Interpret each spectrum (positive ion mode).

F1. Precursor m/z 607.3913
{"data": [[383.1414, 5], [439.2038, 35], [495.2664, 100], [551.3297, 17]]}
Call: Ion C38H56O4P+, likely [M+H]+ of C38H55O4P; structure open. Class: Organic phosphoric acids and derivatives. Confidence 0.88. Retention 58.7 min.
Fragment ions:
  551.3297 = C34H48O4P+ loss of C4H8
  495.2664 = C30H40O4P+
  439.2038 = C26H32O4P+
  383.1414 = C22H24O4P+
Chance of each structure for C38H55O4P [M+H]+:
  CC(C)(C)c1ccc(OP(=O)(Oc2ccc(C(C)(C)C)cc2C(C)(C)C)Oc2ccc(C(C)(C)C)cc2C(C)(C)C)cc1 (in silico) 16%
  (2-tert-butylphenyl) bis(2,4-ditert-butylphenyl) phosphate, CC(C)(C)c1ccc(OP(=O)(Oc2ccccc2C(C)(C)C)Oc2ccc(C(C)(C)C)cc2C(C)(C)C)c(C(C)(C)C)c1 4%
  something else 80%

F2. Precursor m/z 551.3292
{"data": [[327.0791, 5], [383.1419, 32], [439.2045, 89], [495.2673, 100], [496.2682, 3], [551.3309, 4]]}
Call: [M+H]+ of C34H47O4P; best candidate, uncertain: bis(2,4-ditert-butylphenyl) phenyl phosphate, CC(C)(C)c1ccc(OP(=O)(Oc2ccccc2)Oc2ccc(C(C)(C)C)cc2C(C)(C)C)c(C(C)(C)C)c1. Confidence 0.55. Retention 58.7 min.
Fragment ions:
  551.3309 = C34H48O4P+ (precursor)
  495.2673 = C30H40O4P+ loss of C4H8
  439.2045 = C26H32O4P+
  383.1419 = C22H24O4P+
  327.0791 = C18H16O4P+
Chance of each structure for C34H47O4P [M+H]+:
  bis(2,4-ditert-butylphenyl) phenyl phosphate, CC(C)(C)c1ccc(OP(=O)(Oc2ccccc2)Oc2ccc(C(C)(C)C)cc2C(C)(C)C)c(C(C)(C)C)c1 55%
  something else 45%

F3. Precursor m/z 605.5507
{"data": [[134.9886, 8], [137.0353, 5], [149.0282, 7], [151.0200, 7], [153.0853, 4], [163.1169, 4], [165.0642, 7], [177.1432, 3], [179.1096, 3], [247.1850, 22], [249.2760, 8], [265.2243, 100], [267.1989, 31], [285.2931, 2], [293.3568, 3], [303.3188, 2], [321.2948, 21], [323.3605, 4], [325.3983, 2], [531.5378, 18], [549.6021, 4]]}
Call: Composition C39H73O4+; not identified further. A better scan would help confirm this. Retention 58.8 min.

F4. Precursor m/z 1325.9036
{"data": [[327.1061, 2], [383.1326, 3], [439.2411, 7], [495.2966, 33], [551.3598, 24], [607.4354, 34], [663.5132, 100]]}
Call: Composition C84H127O8P2+; not identified further. Another ion of the same compound would help confirm this. Some main peaks are unassigned, so the spectrum may be mixed. Retention 58.8 min.

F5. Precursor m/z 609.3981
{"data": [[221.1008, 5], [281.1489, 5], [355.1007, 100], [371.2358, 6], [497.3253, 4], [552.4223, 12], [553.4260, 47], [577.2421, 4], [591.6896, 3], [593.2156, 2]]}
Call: Tentative composition C38H56O4P+. What was isolated is the M+2 isotope of that ion. Retention 58.8 min.

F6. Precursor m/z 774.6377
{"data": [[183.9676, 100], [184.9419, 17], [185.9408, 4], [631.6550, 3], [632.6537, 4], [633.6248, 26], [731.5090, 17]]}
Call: Tentative composition C44H89NO7P+. Some main peaks are unassigned, so the spectrum may be mixed. Retention 59.0 min.

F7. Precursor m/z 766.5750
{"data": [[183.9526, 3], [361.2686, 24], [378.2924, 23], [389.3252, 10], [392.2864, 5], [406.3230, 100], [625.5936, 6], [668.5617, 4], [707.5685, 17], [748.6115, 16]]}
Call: Tentative composition C44H81NO7P+. A better scan would help confirm this. Confidence 0.78. Retention 59.2 min.
Fragment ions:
  625.5936 = C43H77O2+

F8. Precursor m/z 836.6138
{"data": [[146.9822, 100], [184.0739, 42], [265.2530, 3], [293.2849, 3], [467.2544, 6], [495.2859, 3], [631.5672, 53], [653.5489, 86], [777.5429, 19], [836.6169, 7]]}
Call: Ion C46H88NNaO8P+, likely [M+Na]+ of C46H88NO8P; structure open. A better scan would help confirm this. Confidence 0.81. Retention 59.2 min.
Fragment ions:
  836.6169 = C46H88NNaO8P+ (precursor)
  777.5429 = C43H79NaO8P+ loss of C3H9N
  467.2544 = C23H41NaO6P+
  146.9822 = C2H5NaO4P+

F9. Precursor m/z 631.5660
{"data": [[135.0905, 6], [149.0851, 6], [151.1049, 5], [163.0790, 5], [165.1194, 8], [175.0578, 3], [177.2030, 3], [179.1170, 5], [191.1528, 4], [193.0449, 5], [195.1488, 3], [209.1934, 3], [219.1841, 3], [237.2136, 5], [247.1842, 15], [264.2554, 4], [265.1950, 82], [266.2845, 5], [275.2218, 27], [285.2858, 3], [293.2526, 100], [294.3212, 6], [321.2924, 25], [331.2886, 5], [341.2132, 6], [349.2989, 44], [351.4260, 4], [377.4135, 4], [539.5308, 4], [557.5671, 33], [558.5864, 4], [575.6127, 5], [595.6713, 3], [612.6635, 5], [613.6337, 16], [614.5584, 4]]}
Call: Tentative composition C41H75O4+. A better scan would help confirm this. Retention 59.3 min.

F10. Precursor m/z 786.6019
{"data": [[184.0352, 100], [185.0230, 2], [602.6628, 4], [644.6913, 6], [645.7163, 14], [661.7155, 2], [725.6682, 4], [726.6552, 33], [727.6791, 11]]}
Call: Tentative composition C44H85NO8P+. A better scan would help confirm this. Retention 59.3 min.

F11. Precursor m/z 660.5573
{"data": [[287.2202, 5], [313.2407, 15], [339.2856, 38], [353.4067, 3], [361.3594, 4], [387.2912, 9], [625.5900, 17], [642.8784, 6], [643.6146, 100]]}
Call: Tentative composition C41H74NO5+. Some main peaks are unassigned, so the spectrum may be mixed. Retention 59.3 min.

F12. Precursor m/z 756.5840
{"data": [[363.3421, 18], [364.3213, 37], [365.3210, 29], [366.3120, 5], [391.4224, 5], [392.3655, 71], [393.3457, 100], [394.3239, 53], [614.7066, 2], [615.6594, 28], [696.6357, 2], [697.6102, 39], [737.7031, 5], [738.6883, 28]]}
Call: Tentative composition C43H81NO7P+. What was isolated is the M+2 isotope of that ion. Retention 59.4 min.

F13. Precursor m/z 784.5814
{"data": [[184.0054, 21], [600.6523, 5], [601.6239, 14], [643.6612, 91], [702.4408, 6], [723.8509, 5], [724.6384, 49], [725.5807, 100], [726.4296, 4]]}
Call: Tentative composition C42H84NNaO8P+. Another ion of the same compound would help confirm this. Some main peaks are unassigned, so the spectrum may be mixed. Retention 59.4 min.

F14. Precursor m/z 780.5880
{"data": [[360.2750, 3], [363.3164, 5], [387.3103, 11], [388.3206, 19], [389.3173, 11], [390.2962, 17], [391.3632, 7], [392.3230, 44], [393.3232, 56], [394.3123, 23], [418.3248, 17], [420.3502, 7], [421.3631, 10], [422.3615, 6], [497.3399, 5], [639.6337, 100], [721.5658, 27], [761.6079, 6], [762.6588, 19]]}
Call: Tentative composition C45H83NO7P+. A better scan would help confirm this. Retention 59.4 min.

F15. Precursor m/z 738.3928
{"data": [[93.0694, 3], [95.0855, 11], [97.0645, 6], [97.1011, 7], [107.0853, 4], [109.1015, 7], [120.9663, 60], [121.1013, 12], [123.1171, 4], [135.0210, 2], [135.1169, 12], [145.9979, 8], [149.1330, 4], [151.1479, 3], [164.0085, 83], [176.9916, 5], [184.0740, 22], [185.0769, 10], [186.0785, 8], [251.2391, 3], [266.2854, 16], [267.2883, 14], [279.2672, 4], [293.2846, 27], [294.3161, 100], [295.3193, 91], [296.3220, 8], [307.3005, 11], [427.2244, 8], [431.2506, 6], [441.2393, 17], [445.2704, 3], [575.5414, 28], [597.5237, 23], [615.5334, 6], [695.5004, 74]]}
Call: Low-mass fragments fit 135.1169 C10H15+, 121.1013 C9H13+, 109.1015 C8H13+, 97.1011 C7H13+, 95.0855 C7H11+. Retention 59.5 min.

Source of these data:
Organism or sample type: Homo sapiens
Instrument: LTQ Orbitrap Velos
This injection: treatment: icMERS-CoV infection; time: 0 hours; material: Calu-3 2B4 cells; method: lipidomics, positive mode
Data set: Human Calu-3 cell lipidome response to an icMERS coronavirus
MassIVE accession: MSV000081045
